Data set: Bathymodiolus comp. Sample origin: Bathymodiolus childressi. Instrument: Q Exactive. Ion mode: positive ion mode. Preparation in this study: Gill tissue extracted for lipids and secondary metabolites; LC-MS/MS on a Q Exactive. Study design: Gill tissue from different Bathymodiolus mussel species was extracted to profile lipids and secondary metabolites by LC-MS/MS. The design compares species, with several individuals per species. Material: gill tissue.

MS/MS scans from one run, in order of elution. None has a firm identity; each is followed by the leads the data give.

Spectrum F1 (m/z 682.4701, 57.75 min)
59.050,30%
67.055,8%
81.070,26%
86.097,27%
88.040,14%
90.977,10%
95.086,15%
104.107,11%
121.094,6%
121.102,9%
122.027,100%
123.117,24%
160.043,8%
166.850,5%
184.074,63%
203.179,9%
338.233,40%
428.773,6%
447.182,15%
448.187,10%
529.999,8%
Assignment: Ranked ion formulas (unconfirmed): C38H68NO7S+ (79% of fragment height). The first would be C38H67NO7S as [M+H]+. Assuming C38H68NO7S+: assigned ions: 338.233 C19H32NO4+, 203.179 C15H23+, 160.043 C6H10NO2S+, 123.117 C9H15+, 122.027 C3H8NO2S+, 121.102 C9H13+, 104.107 C5H14NO+, 95.086 C7H11+, 88.040 C3H6NO2+, 86.097 C5H12N+, 81.070 C6H9+, 67.055 C5H7+, 59.050 C3H7O+.

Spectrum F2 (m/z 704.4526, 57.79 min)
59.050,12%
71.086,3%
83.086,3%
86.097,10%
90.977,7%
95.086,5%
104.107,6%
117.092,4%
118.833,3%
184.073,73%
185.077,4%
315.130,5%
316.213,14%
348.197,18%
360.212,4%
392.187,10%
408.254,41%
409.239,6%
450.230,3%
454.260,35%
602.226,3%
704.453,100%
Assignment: Small ions: 117.092 C6H13O2+, 104.107 C5H14NO+, 95.086 C7H11+, 86.097 C5H12N+, 59.050 C3H7O+. Ranked ion formulas (unconfirmed): C43H62NO7+ (81% of fragment height).

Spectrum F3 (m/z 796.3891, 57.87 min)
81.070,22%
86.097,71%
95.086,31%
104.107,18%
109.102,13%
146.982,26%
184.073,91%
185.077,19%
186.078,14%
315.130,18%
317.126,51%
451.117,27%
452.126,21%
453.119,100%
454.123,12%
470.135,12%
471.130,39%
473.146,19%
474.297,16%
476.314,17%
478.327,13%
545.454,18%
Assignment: Small ions: 109.102 C8H13+, 104.107 C5H14NO+, 95.086 C7H11+, 86.097 C5H12N+, 81.070 C6H9+.

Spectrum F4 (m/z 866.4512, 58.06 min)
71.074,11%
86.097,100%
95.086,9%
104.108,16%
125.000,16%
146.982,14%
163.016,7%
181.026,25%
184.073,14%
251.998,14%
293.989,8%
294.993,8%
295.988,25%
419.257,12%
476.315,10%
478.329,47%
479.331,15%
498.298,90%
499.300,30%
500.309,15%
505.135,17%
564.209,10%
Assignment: Small ions: 104.108 C5H14NO+, 95.086 C7H11+, 86.097 C5H12N+.

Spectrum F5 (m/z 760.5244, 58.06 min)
55.055,20% (C4H7+)
57.071,23% (C4H9+)
59.050,8% (C3H7O+)
69.070,38% (C5H9+)
71.086,18% (C5H11+)
81.070,31% (C6H9+)
83.086,39% (C6H11+)
85.102,8% (C6H13+)
86.097,98% (C5H12N+)
90.977,9%
95.086,22% (C7H11+)
97.102,29% (C7H13+)
104.107,21% (C5H14NO+)
111.117,7% (C8H15+)
146.982,100% (C2H5NaO4P+)
184.073,64%
356.155,30%
474.298,24% (C22H46NNaO6P+)
476.314,7%
555.474,16%
577.458,74%
701.449,23%
Assignment: C42H76NNaO7P+; most likely C42H76NO7P as [M+Na]+. No structure assigned. Likely class: Glycerophospholipids.

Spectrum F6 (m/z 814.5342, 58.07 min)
67.055,6% (C5H7+)
69.070,4%
71.074,4%
79.055,4% (C6H7+)
81.070,6% (C6H9+)
86.097,60% (C5H12N+)
91.055,4%
93.070,5% (C7H9+)
95.086,9% (C7H11+)
97.102,4%
104.107,6% (C5H14NO+)
109.101,4% (C8H13+)
121.102,4% (C9H13+)
146.982,100% (C2H5NaO4P+)
184.073,8%
311.258,12%
474.297,4%
476.313,5% (C22H48NNaO6P+)
501.239,6% (C26H39NaO6P+)
609.487,11%
631.470,89%
632.471,19%
Assignment: Best ion formula, uncertain: C45H78NNaO8P+.

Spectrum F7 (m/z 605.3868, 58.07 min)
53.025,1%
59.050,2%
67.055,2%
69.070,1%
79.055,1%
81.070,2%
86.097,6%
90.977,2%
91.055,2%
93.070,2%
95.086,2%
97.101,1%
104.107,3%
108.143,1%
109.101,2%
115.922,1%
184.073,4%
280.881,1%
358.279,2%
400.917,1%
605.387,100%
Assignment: Small ions: 104.107 C5H14NO+, 97.101 C7H13+, 95.086 C7H11+, 93.070 C7H9+, 91.055 C7H7+, 86.097 C5H12N+, 81.070 C6H9+, 79.055 C6H7+, 69.070 C5H9+, 67.055 C5H7+, 59.050 C3H7O+.

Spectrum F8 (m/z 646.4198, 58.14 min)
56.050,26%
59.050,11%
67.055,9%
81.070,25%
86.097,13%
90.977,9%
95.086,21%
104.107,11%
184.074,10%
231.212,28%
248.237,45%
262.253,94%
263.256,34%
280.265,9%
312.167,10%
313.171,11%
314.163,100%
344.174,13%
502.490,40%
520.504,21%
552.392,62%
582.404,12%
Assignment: Mass differences fit CH2O2 + H2O to 582.404. Small ions: 104.107 C5H14NO+, 95.086 C7H11+, 86.097 C5H12N+, 81.070 C6H9+, 67.055 C5H7+.

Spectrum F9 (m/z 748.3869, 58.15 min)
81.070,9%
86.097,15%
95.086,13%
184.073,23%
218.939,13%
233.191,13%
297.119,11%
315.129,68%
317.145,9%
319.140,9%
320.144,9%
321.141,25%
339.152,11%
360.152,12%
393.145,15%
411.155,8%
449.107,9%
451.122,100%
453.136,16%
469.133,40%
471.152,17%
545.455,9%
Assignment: Small ions: 95.086 C7H11+, 86.097 C5H12N+, 81.070 C6H9+.

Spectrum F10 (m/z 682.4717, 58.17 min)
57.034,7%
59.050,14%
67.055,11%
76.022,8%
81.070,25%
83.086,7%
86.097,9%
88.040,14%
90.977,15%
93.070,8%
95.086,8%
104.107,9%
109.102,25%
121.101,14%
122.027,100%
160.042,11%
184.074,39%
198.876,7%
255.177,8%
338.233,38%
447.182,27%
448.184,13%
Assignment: Small ions: 121.101 C9H13+, 109.102 C8H13+, 104.107 C5H14NO+, 95.086 C7H11+, 93.070 C7H9+, 88.040 C3H6NO2+, 83.086 C6H11+, 81.070 C6H9+, 67.055 C5H7+, 57.034 C3H5O+. Ranked ion formulas (unconfirmed): C38H68NO7S+ (69% of fragment height).

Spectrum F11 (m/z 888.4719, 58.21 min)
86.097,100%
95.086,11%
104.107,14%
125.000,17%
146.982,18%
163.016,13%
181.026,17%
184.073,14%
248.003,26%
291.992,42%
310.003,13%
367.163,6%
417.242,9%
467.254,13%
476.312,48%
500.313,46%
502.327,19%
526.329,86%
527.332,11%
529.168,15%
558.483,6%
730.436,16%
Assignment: Small ions: 104.107 C5H14NO+, 95.086 C7H11+, 86.097 C5H12N+.

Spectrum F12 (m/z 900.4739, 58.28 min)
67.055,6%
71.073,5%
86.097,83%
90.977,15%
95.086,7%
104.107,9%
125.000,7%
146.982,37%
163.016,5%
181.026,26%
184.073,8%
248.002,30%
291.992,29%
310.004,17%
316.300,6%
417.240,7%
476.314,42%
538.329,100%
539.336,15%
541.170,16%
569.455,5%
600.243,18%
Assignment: Small ions: 104.107 C5H14NO+, 95.086 C7H11+, 86.097 C5H12N+, 67.055 C5H7+.

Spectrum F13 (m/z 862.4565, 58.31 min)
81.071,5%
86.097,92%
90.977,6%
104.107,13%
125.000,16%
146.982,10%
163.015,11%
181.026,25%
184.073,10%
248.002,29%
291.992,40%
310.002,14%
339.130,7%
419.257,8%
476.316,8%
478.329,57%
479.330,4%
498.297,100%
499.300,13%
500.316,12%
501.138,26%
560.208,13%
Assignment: Small ions: 104.107 C5H14NO+, 86.097 C5H12N+, 81.071 C6H9+.

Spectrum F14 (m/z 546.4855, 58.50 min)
55.055,22% (C4H7+)
57.071,12% (C4H9+)
67.055,61% (C5H7+)
69.071,52% (C5H9+)
71.086,9% (C5H11+)
79.055,17% (C6H7+)
81.070,93% (C6H9+)
82.074,8%
83.086,39% (C6H11+)
93.070,27% (C7H9+)
95.086,100% (C7H11+)
96.089,8%
97.102,37% (C7H13+)
107.086,20% (C8H11+)
109.101,52% (C8H13+)
121.101,37% (C9H13+)
123.117,21% (C9H15+)
135.117,36% (C10H15+)
139.112,9% (C9H15O+)
149.132,16% (C11H17+)
237.221,8%
546.485,98% (C33H65NNaO3+ (precursor))
Assignment: A weak lead: Cer 33:1;O2, C33H65NO3, [M+Na]+.

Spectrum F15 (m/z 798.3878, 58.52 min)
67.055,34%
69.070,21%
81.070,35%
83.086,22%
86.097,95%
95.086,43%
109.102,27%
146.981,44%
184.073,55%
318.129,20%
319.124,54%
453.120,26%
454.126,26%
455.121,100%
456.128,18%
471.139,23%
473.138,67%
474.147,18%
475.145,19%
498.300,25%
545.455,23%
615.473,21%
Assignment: Small ions: 109.102 C8H13+, 95.086 C7H11+, 86.097 C5H12N+, 83.086 C6H11+, 81.070 C6H9+, 69.070 C5H9+, 67.055 C5H7+.

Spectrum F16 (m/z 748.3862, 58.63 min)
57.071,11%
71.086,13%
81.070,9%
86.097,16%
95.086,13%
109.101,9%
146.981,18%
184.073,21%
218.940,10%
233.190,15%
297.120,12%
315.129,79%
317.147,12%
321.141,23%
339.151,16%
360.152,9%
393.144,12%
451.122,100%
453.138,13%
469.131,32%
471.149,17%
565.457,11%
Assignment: Small ions: 109.101 C8H13+, 95.086 C7H11+, 86.097 C5H12N+, 81.070 C6H9+, 71.086 C5H11+.

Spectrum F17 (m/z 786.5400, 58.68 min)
67.055,36% (C5H7+)
69.071,19% (C5H9+)
81.070,38% (C6H9+)
83.086,20% (C6H11+)
86.097,100% (C5H12N+)
93.070,10% (C7H9+)
95.086,45% (C7H11+)
97.102,14% (C7H13+)
104.108,10% (C5H14NO+)
109.101,27% (C8H13+)
121.101,14% (C9H13+)
123.117,12% (C9H15+)
125.000,11%
135.117,14% (C10H15+)
146.982,96% (C2H5NaO4P+)
184.073,49%
476.313,14% (C22H48NNaO6P+)
478.330,12%
498.298,15%
581.493,15%
603.474,39% (C32H69NaO6P+)
727.464,13%
Assignment: Best ion formula, uncertain: C44H78NNaO7P+.

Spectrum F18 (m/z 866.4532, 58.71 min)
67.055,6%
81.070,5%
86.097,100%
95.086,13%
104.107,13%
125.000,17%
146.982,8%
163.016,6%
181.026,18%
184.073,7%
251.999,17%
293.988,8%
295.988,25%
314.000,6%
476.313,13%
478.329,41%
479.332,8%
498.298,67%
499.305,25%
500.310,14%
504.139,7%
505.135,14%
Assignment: Small ions: 104.107 C5H14NO+, 95.086 C7H11+, 86.097 C5H12N+, 81.070 C6H9+, 67.055 C5H7+.

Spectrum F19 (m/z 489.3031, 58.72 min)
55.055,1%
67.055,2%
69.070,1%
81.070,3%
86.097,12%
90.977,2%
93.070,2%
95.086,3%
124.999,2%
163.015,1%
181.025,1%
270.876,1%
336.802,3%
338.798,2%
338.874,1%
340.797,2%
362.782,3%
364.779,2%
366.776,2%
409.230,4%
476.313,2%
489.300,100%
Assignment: Small ions: 95.086 C7H11+, 93.070 C7H9+, 86.097 C5H12N+, 81.070 C6H9+, 69.070 C5H9+, 67.055 C5H7+, 55.055 C4H7+.

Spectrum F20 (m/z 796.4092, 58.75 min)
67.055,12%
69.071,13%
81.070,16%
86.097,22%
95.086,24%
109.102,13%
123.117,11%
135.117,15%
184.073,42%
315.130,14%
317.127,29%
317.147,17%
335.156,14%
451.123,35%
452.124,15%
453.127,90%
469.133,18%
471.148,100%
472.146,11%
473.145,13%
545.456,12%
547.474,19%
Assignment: Small ions: 135.117 C10H15+, 123.117 C9H15+, 109.102 C8H13+, 95.086 C7H11+, 86.097 C5H12N+, 81.070 C6H9+, 69.071 C5H9+, 67.055 C5H7+.

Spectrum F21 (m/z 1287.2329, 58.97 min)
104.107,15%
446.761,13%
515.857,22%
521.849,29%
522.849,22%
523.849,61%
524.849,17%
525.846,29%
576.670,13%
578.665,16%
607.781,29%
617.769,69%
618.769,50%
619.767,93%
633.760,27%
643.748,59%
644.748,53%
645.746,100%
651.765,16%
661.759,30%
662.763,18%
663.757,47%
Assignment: Small ions: 104.107 C5H14NO+.

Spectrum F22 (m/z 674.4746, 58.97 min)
57.071,9% (C4H9+)
59.050,92% (C3H7O+)
67.055,21% (C5H7+)
69.070,9% (C5H9+)
71.086,10% (C5H11+)
81.070,38% (C6H9+)
83.086,10% (C6H11+)
85.102,9% (C6H13+)
86.097,9% (C5H12N+)
89.060,9%
90.977,21%
95.086,46% (C7H11+)
97.102,10% (C7H13+)
109.101,26% (C8H13+)
111.117,7% (C8H15+)
117.091,21% (C6H13O2+)
121.101,8% (C9H13+)
123.117,17% (C9H15+)
135.117,10% (C10H15+)
184.073,11% (C9H12O4+•)
348.992,7%
533.456,100%
Assignment: The ion is C36H69NO8P+. Likely class: Glycerophospholipids.
